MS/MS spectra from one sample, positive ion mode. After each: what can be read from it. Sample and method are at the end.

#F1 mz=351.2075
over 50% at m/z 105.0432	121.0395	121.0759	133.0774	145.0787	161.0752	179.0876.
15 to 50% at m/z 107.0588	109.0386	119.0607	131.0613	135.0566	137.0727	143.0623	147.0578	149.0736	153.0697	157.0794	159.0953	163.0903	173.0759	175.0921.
Low-mass fragments fit 119.0607 C7H7N2+. Eluted at 2.7 min.

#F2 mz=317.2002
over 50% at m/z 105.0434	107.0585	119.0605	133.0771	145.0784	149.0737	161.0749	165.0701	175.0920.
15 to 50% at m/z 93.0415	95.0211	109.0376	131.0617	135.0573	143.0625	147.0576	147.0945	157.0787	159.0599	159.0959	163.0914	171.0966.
Low-mass fragments fit 119.0605 C7H7N2+. Eluted at 2.4 min.

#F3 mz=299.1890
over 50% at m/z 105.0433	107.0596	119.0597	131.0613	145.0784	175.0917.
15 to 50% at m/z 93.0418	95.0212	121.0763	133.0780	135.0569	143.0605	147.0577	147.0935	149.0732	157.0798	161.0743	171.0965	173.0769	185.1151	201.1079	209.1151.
Not annotated. Eluted at 2.8 min.

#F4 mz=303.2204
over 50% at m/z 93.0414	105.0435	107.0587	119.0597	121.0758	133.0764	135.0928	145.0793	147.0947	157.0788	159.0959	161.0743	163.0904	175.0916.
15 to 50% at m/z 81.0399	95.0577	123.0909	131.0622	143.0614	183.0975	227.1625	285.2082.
Mass differences fit H2O to 285.2082. Eluted at 2.6 min.

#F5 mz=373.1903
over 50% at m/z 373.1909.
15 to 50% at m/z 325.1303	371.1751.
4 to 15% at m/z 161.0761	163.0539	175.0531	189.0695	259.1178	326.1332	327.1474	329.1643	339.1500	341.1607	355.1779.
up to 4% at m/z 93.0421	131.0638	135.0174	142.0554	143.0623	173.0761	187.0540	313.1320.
Mass differences fit H2O to 355.1779, C2H6O to 327.1474. Eluted at 2.6 min.

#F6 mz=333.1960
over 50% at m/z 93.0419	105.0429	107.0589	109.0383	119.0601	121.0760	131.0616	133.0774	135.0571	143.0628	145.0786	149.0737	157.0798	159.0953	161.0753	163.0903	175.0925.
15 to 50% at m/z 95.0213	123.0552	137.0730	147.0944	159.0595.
Low-mass fragments fit 123.0552 C6H7N2O+, 119.0601 C7H7N2+. Eluted at 2.7 min.

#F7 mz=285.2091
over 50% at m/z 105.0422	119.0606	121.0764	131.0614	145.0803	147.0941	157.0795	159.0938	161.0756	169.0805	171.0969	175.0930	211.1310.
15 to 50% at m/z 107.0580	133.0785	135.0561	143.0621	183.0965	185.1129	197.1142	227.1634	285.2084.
Low-mass fragments fit 119.0606 C7H7N2+. Eluted at 2.5 min.

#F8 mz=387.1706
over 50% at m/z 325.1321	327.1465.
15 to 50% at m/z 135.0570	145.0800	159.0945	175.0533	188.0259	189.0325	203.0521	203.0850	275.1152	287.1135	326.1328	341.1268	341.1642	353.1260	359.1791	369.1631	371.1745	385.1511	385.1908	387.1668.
Likely metal adduct ion. (p = 0.51). Eluted at 2.6 min.

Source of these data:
Species: Sarcophyton glaucum
Mass spectrometer: maXis
This injection: setting: Neco Channel; method: C18 reverse phase, ESI positive, maXis; strain: S. glaucum clade D; material: soft coral crude extract; latitude and longitude as deposited: 7.21 N, 134.38 E; extract: dichloromethane-methanol (1:1)
Title: Sarcophyton coral samples from Palau
Accession: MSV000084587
